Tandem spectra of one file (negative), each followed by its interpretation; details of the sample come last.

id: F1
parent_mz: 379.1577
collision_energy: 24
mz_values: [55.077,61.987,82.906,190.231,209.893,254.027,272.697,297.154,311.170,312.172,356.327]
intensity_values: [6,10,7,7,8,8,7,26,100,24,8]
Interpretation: Ranked ion formulas (unconfirmed): C20H27O5S- (score 0.17, explains 54%). tR 13.5 min.

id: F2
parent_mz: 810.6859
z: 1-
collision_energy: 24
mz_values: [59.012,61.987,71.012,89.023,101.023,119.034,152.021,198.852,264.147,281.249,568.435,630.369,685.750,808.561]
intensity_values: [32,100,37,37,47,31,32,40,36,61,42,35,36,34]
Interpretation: Tentative composition C48H92NO8-. Confidence 0.74. tR 13.1 min.
Assigned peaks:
59.012 = C2H3O2-
71.012 = C3H3O2-
101.023 = C4H5O3-
119.034 = C4H7O4-
152.021 = C3H6NO6-
264.147 = C11H22NO6-
281.249 = C18H33O2-

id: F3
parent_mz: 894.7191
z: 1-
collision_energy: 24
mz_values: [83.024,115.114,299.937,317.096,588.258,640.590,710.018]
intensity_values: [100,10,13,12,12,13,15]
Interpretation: Unknown. tR 13.0 min.

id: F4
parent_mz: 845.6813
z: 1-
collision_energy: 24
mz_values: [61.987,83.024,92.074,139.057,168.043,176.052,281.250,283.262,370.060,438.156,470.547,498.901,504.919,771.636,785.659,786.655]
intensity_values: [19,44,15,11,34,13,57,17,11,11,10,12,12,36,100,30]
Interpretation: Neutral losses: C2H4O2 to 785.659. tR 13.3 min.

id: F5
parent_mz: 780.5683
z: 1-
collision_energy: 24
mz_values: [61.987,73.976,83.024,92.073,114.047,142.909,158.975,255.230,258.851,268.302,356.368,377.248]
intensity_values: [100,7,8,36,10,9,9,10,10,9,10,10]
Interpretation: No confident match or formula. tR 13.1 min.

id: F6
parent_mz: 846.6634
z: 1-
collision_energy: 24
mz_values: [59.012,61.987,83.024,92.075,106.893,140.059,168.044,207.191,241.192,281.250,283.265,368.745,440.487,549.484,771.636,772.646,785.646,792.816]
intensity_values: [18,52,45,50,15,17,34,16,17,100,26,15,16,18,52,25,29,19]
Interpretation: Neutral losses: C2H5NO2 to 771.636. tR 13.0 min.

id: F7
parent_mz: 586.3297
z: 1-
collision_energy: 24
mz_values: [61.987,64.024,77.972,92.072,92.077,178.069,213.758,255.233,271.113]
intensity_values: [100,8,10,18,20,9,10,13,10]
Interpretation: Ranked ion formulas (unconfirmed): C25H53N3O8PS- (score 0.08, explains 83%). tR 12.6 min.

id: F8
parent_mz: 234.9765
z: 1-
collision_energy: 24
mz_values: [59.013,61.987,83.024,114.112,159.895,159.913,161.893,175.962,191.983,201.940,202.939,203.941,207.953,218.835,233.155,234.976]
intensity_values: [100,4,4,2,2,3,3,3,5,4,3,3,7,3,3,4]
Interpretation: Ranked ion formulas (unconfirmed): C6H4ClN2O6- (score 0.68, explains 52%). If C6H4ClN2O6-: assigned ions: 83.024 C3H3N2O-, 59.013 C2H3O2-. tR 13.5 min.

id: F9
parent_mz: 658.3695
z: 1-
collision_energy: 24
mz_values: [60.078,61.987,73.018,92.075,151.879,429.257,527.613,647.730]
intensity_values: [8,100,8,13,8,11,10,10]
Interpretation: Ranked ion formulas (unconfirmed): C33H57NO10P- (score 0.31, explains 62%). tR 13.8 min.

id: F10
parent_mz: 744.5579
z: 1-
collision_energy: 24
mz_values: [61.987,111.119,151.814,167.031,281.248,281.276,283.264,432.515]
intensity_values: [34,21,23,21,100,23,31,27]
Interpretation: Tentative composition C41H79NO8P-. Likely class: Glycerophospholipids. A better scan would help confirm this. Confidence 0.89. tR 13.4 min.
Assigned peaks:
111.119 = C8H15-
281.248 = C18H33O2-
283.264 = C18H35O2-

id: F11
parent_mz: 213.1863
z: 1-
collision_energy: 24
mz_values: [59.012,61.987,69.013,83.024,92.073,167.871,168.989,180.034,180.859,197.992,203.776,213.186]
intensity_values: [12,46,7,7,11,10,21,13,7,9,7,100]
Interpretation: Unassigned. The spectrum may be mixed. tR 13.3 min.

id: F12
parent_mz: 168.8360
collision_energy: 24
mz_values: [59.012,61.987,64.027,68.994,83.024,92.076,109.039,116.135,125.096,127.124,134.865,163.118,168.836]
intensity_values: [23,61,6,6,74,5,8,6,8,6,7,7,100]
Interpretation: Unknown. The spectrum may be mixed. tR 12.5 min.

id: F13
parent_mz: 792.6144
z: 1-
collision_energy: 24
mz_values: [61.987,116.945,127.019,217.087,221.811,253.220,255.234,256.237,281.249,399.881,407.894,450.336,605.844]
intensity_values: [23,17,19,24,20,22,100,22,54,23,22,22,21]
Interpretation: Tentative composition C43H87NO9P-. Confidence 0.53. tR 13.4 min.
Assigned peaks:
253.220 = C16H29O2-
255.234 = C16H31O2-
281.249 = C18H33O2-
450.336 = C23H49NO5P-

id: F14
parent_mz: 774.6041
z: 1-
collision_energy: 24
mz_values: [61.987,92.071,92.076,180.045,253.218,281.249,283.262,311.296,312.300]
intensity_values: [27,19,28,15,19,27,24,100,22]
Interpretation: Tentative composition C43H85NO8P-. A better scan would help confirm this. Confidence 0.75. tR 12.5 min.
Assigned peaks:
92.071 = C3H10NO2-
253.218 = C16H29O2-
281.249 = C18H33O2-
283.262 = C18H35O2-
311.296 = C20H39O2-

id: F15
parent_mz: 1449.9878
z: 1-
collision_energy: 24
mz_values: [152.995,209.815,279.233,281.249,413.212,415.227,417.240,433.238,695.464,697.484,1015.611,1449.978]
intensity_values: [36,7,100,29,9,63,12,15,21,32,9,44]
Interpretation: Tentative composition C81H143O17P2-. A better scan would help confirm this. Confidence 0.72. tR 13.4 min.
Assigned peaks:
152.995 = C3H6O5P-
279.233 = C18H31O2-
281.249 = C18H33O2-
1449.978 = precursor

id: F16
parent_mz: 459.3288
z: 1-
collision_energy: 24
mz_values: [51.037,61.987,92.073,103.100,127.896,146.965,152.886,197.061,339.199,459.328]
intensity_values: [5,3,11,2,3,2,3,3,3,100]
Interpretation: Unassigned. tR 13.3 min.

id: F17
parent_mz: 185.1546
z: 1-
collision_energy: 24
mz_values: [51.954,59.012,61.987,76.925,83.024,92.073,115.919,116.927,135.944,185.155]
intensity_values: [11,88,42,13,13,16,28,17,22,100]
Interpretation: No annotation. The spectrum may be mixed. tR 13.2 min.

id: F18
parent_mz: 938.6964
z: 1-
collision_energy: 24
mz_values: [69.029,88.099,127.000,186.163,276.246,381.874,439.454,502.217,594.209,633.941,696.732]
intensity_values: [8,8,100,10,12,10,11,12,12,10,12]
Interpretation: Tentative composition C51H97NNaO12-. This ion alone may not settle the call. Confidence 0.82. tR 12.9 min.
Assigned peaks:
127.000 = C3H4NaO4-
439.454 = C29H59O2-

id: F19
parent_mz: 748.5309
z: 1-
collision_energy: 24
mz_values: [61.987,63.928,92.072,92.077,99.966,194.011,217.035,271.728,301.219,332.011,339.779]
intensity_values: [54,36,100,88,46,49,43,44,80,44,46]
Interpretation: Tentative composition C43H75NO7P-. Confidence 0.52. tR 13.6 min.
Assigned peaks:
92.072 = C3H10NO2-
301.219 = C20H29O2-

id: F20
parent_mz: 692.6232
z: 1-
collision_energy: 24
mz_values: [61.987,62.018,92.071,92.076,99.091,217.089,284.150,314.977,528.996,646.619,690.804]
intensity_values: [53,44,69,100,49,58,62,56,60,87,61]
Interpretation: Tentative composition C43H82NO5-. tR 13.5 min.

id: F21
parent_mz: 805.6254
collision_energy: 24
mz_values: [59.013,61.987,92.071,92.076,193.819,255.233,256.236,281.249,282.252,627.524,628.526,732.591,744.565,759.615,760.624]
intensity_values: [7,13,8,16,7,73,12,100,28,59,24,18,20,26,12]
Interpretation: No annotation. tR 12.2 min.

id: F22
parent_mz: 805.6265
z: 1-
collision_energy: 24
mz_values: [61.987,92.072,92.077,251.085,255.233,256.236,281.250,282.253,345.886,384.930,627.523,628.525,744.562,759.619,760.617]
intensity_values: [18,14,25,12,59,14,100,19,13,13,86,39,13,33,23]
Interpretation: Neutral losses: CH2O2 to 759.619. tR 13.5 min.

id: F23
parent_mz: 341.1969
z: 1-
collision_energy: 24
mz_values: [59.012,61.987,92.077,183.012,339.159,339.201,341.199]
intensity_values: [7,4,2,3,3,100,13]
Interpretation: Tentative composition C19H31O3S-. The selected precursor is its M+2 isotope peak. Confidence 0.67. The spectrum may be mixed. tR 13.3 min.

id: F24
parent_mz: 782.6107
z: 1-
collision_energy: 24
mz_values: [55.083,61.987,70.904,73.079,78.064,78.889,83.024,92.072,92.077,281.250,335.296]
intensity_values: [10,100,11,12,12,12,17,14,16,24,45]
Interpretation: Unknown. tR 13.7 min.

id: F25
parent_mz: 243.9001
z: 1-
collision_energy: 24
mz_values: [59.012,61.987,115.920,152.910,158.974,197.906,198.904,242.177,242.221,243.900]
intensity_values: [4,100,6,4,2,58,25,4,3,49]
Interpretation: Reads as inorganic or metal-containing ion. Confidence 0.80. tR 12.4 min.

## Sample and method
Species: Homo sapiens
Instrument: Thermo Q Exactive Orbitrap
Preparation in this study: Cells extracted with cold methanol (2e6 cells/mL), 30 min at -20C, clarified by centrifugation. Reversed-phase UPLC HSS T3, Q Exactive Orbitrap, top10 DDA, positive and negative modes; LipidSearch.
Genotype: IFITM3 overexpression
Material: cultured cells
Strain: K562
Run details: group: K562 Oe-IFITM3; chromatography: Reversed phase; ACQUITY UPLC HSS T3 (150 x 2.1mm,1.8um)
Title: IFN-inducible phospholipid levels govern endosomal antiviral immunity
